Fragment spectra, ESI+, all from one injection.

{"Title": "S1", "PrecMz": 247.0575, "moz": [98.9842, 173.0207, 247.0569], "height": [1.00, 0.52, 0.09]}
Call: [M+H]+ of C6H15O8P; best candidate, uncertain: glycero-3-phospho-(1'-glycerol), O=P(O)(OCC(O)CO)OCC(O)CO. Estimated probability 0.65. Energy setting: 28.
Candidates for C6H15O8P [M+H]+, with the chance of each: glycero-3-phospho-(1'-glycerol), O=P(O)(OCC(O)CO)OCC(O)CO 65%; bis(1,3-dihydroxypropan-2-yl) hydrogen phosphate, O=P(O)(OC(CO)CO)OC(CO)CO 6%; not listed 29%
Annotated peaks: m/z 247.0569 C6H16O8P+ (precursor); m/z 173.0207 C3H10O6P+ loss of C3H6O2; m/z 98.9842 H4O4P+

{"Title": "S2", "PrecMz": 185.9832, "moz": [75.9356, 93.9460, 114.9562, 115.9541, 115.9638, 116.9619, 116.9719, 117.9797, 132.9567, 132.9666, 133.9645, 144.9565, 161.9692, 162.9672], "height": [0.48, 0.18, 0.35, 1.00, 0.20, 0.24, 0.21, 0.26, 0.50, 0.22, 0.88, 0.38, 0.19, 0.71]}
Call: Reads as inorganic or metal-containing ion. Estimated probability 0.80. Energy setting: 28.

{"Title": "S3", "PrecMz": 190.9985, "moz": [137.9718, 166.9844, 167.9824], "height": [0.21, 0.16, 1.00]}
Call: Reads as inorganic or metal-containing ion. A better scan would help confirm this. Estimated probability 0.78. Energy setting: 28.

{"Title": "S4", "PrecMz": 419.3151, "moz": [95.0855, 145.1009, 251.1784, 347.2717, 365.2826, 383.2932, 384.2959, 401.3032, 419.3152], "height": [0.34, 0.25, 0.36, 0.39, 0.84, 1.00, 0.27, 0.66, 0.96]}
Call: The ion is C26H43O4+. Energy setting: 28.

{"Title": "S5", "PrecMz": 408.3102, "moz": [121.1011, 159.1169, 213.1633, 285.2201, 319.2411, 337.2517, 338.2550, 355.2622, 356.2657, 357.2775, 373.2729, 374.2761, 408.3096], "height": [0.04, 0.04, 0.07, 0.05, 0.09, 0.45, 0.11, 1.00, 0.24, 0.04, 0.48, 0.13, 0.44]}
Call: Tentatively 7alpha-hydroxy-3-oxo-5beta-cholan-24-oate, CC(CCC(=O)O)C1CCC2C3C(O)CC4CC(=O)CCC4(C)C3CCC12C or a related isomer (C24H38O4, [M+NH4]+). Likely class: Steroids and steroid derivatives. Estimated probability 0.68. Energy setting: 28.
Candidates for C24H38O4 [M+NH4]+, with the chance of each: 7alpha-hydroxy-3-oxo-5beta-cholan-24-oate, CC(CCC(=O)O)C1CCC2C3C(O)CC4CC(=O)CCC4(C)C3CCC12C 41%; 12alpha-hydroxy-3-oxo-5beta-cholan-24-oate, CC(CCC(=O)O)C1CCC2C3CCC4CC(=O)CCC4(C)C3CC(O)C12C 24%; 3beta-Hydroxy-11-oxo-5beta-cholan-24-oic Acid, CC(CCC(=O)O)C1CCC2C3CCC4CC(O)CCC4(C)C3C(=O)CC12C 6%; CC(CCC(=O)O)C1CCC2C3CC(=O)C4CC(O)CCC4(C)C3CCC12C 5%; not listed 24%
Annotated peaks: m/z 408.3096 C24H42NO4+ (precursor); m/z 373.2729 C24H37O3+ loss of H2O + NH3; m/z 355.2622 C24H35O2+ loss of 2 H2O + NH3; m/z 337.2517 C24H33O+ loss of H9NO3; m/z 319.2411 C24H31+ loss of H11NO4; m/z 213.1633 C16H21+; m/z 159.1169 C12H15+; m/z 121.1011 C9H13+

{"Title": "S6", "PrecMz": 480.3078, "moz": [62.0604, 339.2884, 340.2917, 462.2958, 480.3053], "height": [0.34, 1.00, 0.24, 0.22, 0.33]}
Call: Probably LPE 18:1, C23H46NO7P, as [M+H]+. Estimated probability 0.81. Energy setting: 28.
Annotated peaks: m/z 480.3053 C23H47NO7P+ (precursor); m/z 339.2884 C21H39O3+; m/z 62.0604 C2H8NO+

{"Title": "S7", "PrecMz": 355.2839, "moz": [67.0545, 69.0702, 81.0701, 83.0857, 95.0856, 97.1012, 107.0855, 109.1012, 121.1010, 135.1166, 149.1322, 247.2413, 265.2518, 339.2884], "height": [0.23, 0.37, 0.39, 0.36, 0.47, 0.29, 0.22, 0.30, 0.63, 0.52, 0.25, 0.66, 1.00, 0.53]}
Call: Best ion formula, uncertain: C21H39O4+. The call may need more than this one scan. Estimated probability 0.69. Energy setting: 28.
Annotated peaks: m/z 265.2518 C18H33O+ loss of C3H6O3; m/z 247.2413 C18H31+; m/z 149.1322 C11H17+; m/z 135.1166 C10H15+; m/z 121.1010 C9H13+; m/z 109.1012 C8H13+; m/z 107.0855 C8H11+; m/z 97.1012 C7H13+; m/z 95.0856 C7H11+; m/z 83.0857 C6H11+; m/z 81.0701 C6H9+; m/z 69.0702 C5H9+; m/z 67.0545 C5H7+

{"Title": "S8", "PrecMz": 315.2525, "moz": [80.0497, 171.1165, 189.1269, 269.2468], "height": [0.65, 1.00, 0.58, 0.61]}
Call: Ion C18H35O4+, likely [M+H]+ of C18H34O4; structure open. Likely class: Fatty Acyls. Estimated probability 0.77. Energy setting: 28.
Annotated peaks: m/z 269.2468 C17H33O2+ loss of CH2O2; m/z 171.1165 C13H15+

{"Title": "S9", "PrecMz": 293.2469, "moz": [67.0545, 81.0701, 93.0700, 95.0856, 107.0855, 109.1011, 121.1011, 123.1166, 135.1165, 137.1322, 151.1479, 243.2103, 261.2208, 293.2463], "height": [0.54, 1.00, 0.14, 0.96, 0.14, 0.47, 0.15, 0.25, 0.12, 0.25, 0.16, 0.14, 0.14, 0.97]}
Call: Tentatively the lipid FA 18:3 methyl ester (C19H32O2, [M+H]+). Estimated probability 0.58. Energy setting: 28.
Annotated peaks: m/z 293.2463 C19H33O2+ (precursor); m/z 261.2208 C18H29O+ loss of CH4O; m/z 243.2103 C18H27+ loss of CH6O2; m/z 151.1479 C11H19+; m/z 137.1322 C10H17+; m/z 135.1165 C10H15+; m/z 123.1166 C9H15+; m/z 121.1011 C9H13+; m/z 109.1011 C8H13+; m/z 107.0855 C8H11+; m/z 95.0856 C7H11+; m/z 93.0700 C7H9+; m/z 81.0701 C6H9+; m/z 67.0545 C5H7+

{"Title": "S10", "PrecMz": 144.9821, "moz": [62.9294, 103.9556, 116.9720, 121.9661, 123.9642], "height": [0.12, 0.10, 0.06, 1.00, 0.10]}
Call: Reads as inorganic or metal-containing ion. Estimated probability 0.80. Energy setting: 28.

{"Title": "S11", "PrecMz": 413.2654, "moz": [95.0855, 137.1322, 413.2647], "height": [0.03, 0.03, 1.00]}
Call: Tentatively 7alpha-hydroxy-3-oxo-5beta-cholan-24-oate, CC(CCC(=O)O)C1CCC2C3C(O)CC4CC(=O)CCC4(C)C3CCC12C or a related isomer (C24H38O4, [M+Na]+). This ion alone may not settle the call. Estimated probability 0.64. Energy setting: 28.
Annotated peaks: m/z 413.2647 C24H38NaO4+ (precursor); m/z 137.1322 C10H17+; m/z 95.0855 C7H11+

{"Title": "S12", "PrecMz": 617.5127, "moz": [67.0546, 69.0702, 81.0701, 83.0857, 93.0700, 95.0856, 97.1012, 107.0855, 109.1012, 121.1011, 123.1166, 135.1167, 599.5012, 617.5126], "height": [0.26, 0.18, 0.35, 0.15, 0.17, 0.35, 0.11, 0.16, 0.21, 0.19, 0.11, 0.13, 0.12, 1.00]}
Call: Best ion formula, uncertain: C39H69O5+. Estimated probability 0.70. Energy setting: 28.
Annotated peaks: m/z 617.5126 C39H69O5+ (precursor); m/z 135.1167 C10H15+; m/z 123.1166 C9H15+; m/z 121.1011 C9H13+; m/z 109.1012 C8H13+; m/z 107.0855 C8H11+; m/z 97.1012 C7H13+; m/z 95.0856 C7H11+; m/z 93.0700 C7H9+; m/z 83.0857 C6H11+; m/z 81.0701 C6H9+; m/z 69.0702 C5H9+; m/z 67.0546 C5H7+

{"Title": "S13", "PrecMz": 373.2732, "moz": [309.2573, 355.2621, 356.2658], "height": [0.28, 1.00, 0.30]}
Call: Ion C24H37O3+, likely [M+H]+ of C24H36O3; structure open. Estimated probability 0.78. Energy setting: 28.
Annotated peaks: m/z 355.2621 C24H35O2+ loss of H2O; m/z 309.2573 C23H33+ loss of CH2O2 + H2O

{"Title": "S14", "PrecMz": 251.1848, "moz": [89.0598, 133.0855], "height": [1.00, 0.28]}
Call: Ion C12H27O5+, likely [M+H]+ of C12H26O5; structure open. Estimated probability 0.88. Energy setting: 28.
Annotated peaks: m/z 133.0855 C6H13O3+; m/z 89.0598 C4H9O2+
